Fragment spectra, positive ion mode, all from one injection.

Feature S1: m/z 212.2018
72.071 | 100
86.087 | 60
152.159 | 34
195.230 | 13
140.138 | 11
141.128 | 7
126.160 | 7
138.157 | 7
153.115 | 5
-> Tentative composition C13H26NO+. Much of the strong signal is not assigned to this ion. It comes off at 26.4 min.

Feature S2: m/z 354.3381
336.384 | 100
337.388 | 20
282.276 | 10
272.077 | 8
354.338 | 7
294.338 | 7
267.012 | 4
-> Ion formula C22H44NO2+; adduct and structure open. This scan alone may not settle the call. Much of the strong signal is not assigned to this ion. It comes off at 26.5 min.

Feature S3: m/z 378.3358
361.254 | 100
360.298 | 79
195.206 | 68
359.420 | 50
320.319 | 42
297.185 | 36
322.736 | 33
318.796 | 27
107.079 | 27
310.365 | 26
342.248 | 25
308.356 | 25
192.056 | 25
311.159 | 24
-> Tentative composition C22H45NNaO2+. Another ion of the same compound would help confirm this. Much of the strong signal is not assigned to this ion. It comes off at 26.5 min.

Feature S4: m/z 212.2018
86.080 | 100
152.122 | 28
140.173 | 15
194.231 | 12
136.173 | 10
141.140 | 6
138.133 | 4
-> Tentative composition C13H26NO+. Much of the strong signal is not assigned to this ion. It comes off at 26.5 min.

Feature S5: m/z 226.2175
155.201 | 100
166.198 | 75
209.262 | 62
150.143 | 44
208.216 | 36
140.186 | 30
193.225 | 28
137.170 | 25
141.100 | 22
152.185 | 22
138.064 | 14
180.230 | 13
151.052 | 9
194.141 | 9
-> Ion formula C14H28NO+; adduct and structure open. This scan alone may not settle the call. Much of the strong signal is not assigned to this ion. It comes off at 26.6 min.

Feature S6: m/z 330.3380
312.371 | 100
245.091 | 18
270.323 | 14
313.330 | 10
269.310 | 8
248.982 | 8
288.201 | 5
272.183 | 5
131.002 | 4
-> Tentative composition C20H44NO2+. Much of the strong signal is not assigned to this ion. It comes off at 26.6 min.

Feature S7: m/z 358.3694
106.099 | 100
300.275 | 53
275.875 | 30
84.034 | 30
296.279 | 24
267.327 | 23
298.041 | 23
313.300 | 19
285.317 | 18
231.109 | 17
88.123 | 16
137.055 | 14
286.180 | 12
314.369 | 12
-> Tentative composition C22H48NO2+. It comes off at 26.6 min.

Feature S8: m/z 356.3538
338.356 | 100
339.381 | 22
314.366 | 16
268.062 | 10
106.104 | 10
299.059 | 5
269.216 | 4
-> Tentative composition C22H46NO2+. Much of the strong signal is not assigned to this ion. It comes off at 26.7 min.

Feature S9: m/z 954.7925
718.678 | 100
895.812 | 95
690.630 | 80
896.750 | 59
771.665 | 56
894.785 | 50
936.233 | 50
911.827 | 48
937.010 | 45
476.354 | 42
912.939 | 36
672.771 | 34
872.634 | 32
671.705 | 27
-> Tentative composition C56H109NO8P+. Another ion of the same compound would help confirm this. It comes off at 26.7 min.

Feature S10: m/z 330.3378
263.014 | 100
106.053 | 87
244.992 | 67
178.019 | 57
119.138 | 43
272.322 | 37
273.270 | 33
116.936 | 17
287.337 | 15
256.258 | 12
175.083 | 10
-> Tentative composition C20H44NO2+. Much of the strong signal is not assigned to this ion. It comes off at 26.7 min.

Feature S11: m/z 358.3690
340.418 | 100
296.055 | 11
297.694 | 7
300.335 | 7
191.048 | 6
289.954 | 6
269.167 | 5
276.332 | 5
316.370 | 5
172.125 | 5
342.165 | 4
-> Tentative composition C22H48NO2+. This scan alone may not settle the call. It comes off at 26.7 min.

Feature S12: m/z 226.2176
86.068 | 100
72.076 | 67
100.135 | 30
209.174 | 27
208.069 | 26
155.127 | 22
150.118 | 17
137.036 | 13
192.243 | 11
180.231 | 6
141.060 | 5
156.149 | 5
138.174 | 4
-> Tentative composition C14H28NO+. This scan alone may not settle the call. Much of the strong signal is not assigned to this ion. It comes off at 26.8 min.

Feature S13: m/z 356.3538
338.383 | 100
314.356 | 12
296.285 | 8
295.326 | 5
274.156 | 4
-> Tentative composition C22H46NO2+. Much of the strong signal is not assigned to this ion. It comes off at 26.8 min.

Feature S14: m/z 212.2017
72.081 | 100 (C4H10N+)
152.175 | 40
195.200 | 20
140.120 | 16
141.177 | 15
179.218 | 9
155.145 | 7
126.128 | 5 (C8H16N+ (loss of C5H10O))
-> Tentative composition C13H26NO+. It comes off at 26.9 min.

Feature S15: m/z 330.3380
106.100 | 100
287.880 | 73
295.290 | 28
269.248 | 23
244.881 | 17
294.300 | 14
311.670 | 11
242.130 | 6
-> Tentative composition C20H44NO2+. Much of the strong signal is not assigned to this ion. It comes off at 26.9 min.

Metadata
Source: Homo sapiens
Instrument: LTQ Orbitrap Velos
Preparation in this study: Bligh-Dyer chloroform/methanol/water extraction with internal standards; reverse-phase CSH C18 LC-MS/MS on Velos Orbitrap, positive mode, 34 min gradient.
Sample: material: cells; treatment: viral protein NSP12 plasmid; strain: HEK293T; time: 48 h
Dataset: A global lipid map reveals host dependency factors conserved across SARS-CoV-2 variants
